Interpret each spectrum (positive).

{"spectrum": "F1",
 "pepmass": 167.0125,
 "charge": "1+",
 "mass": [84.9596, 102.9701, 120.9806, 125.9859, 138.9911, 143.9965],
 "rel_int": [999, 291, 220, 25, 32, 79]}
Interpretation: Likely inorganic or metal-containing ion. (p = 0.80). Retention time: 2.9 min.

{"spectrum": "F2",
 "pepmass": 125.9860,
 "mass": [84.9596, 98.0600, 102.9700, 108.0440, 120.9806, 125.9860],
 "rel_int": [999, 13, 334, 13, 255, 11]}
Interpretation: Likely calcium adduct ion: CaC3H4NO2+. (p = 0.65). Retention time: 2.9 min.

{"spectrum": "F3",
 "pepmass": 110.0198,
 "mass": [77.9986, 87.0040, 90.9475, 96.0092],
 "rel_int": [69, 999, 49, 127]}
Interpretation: Likely magnesium adduct ion: MgC2H4N3O+. (p = 0.92). Retention time: 2.9 min.

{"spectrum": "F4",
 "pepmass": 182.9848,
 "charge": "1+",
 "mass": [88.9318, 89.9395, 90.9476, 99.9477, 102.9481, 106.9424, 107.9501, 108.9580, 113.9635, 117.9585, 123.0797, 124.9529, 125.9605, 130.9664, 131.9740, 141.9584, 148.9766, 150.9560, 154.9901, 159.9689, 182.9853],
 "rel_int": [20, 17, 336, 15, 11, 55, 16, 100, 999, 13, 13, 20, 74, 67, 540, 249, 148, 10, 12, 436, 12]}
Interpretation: Likely iron adduct ion: FeC5H7N2O2+. (p = 0.91). Retention time: 2.9 min.

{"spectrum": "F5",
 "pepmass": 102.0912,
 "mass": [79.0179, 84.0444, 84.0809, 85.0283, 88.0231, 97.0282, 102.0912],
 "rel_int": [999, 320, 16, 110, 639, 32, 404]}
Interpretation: Composition C5H12NO+; not identified further. Some main peaks are unassigned, so the spectrum may be mixed. Retention time: 3.0 min.

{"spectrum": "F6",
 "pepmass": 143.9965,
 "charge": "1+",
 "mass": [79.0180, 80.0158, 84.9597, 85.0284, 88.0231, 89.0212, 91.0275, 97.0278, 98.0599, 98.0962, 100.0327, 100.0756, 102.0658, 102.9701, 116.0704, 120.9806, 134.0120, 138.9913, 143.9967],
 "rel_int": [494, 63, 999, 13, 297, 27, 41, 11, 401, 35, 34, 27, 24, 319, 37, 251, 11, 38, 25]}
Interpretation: Likely calcium adduct ion: CaC3H6NO3+. (p = 0.58). Retention time: 3.0 min.

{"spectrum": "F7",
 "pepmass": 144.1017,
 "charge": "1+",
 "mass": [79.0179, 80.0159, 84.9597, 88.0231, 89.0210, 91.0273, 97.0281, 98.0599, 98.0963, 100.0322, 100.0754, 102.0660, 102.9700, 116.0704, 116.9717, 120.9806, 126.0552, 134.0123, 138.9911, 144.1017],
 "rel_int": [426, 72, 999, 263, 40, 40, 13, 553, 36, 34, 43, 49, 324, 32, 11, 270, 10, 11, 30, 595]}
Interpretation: Tentative composition C7H14NO2+. Some main peaks are unassigned, so the spectrum may be mixed. Retention time: 3.0 min.

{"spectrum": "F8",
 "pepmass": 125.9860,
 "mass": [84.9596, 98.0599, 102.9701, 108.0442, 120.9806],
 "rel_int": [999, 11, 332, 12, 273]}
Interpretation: Likely calcium adduct ion: CaC3H4NO2+. (p = 0.65). Retention time: 3.0 min.

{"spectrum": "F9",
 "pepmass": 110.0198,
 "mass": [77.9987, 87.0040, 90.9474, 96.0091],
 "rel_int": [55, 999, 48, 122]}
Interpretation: Likely magnesium adduct ion: MgC2H4N3O+. (p = 0.92). Retention time: 3.0 min.

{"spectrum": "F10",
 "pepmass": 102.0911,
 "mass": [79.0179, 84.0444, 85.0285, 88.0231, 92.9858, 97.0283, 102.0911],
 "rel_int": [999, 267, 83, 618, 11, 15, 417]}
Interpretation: Tentative composition C5H12NO+. Possibly formed in the source. Some main peaks are unassigned, so the spectrum may be mixed. Retention time: 3.1 min.

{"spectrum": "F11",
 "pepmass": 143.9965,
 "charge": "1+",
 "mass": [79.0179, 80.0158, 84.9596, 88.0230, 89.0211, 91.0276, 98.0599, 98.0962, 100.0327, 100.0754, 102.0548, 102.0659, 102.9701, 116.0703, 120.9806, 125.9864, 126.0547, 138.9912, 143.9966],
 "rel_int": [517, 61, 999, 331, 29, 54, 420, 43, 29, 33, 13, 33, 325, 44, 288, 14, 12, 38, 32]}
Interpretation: Likely calcium adduct ion: CaC3H6NO3+. (p = 0.58). Retention time: 3.1 min.

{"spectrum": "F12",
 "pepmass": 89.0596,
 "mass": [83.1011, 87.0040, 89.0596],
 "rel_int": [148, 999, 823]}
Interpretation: Tentative composition C4H9O2+. This scan alone may not settle the call. Retention time: 3.1 min.

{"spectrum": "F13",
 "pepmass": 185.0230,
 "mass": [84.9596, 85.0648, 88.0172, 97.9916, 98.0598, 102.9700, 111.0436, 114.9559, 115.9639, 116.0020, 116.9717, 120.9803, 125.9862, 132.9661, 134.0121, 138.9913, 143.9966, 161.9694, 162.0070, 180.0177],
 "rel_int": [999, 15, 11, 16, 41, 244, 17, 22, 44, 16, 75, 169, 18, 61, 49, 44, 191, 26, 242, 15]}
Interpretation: Likely calcium adduct ion: CaC5H9N2O3+. (p = 0.93). Retention time: 3.1 min.

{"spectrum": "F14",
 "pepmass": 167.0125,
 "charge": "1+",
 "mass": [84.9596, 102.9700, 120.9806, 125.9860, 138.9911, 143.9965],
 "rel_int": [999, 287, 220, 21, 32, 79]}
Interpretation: Likely inorganic or metal-containing ion. (p = 0.80). Retention time: 3.1 min.

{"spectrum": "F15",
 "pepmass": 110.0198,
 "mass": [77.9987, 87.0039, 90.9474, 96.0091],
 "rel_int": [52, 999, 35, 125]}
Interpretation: Likely magnesium adduct ion: MgC2H4N3O+. (p = 0.92). Retention time: 3.1 min.

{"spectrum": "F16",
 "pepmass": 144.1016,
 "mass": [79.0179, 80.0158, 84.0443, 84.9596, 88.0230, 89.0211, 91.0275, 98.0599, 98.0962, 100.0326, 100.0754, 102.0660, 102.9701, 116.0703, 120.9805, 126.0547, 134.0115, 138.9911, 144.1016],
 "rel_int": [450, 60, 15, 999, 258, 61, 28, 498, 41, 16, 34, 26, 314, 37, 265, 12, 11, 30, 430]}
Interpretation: Tentative composition C7H14NO2+. Some main peaks are unassigned, so the spectrum may be mixed. Retention time: 3.1 min.

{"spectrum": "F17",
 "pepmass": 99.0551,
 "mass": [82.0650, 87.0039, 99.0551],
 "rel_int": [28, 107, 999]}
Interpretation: Composition C4H7N2O+; not identified further. This scan alone may not settle the call. Retention time: 3.1 min.

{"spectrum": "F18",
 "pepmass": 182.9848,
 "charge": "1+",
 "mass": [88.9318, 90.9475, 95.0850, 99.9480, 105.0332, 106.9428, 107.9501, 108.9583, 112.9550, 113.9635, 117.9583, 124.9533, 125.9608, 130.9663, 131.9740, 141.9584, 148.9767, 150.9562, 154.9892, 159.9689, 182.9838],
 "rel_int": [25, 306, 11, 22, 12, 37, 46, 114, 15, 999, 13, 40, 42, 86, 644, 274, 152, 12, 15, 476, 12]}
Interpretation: Likely iron adduct ion: FeC5H7N2O2+. (p = 0.91). Retention time: 3.2 min.

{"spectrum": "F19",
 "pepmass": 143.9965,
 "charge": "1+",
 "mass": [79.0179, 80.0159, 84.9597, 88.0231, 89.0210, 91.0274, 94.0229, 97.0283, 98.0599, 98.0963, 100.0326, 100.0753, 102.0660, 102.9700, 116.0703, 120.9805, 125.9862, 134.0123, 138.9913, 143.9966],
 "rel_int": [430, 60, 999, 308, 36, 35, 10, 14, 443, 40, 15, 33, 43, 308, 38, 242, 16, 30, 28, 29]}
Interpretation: Likely calcium adduct ion: CaC3H6NO3+. (p = 0.58). Retention time: 3.2 min.

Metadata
MS platform: Q Exactive
Sample metadata: method: C18 reverse phase, ESI positive, Q Exactive; run type: standard; material: wine stain extract; extract: methanol-water (1:1)
Dataset: phase2 1000 teeth
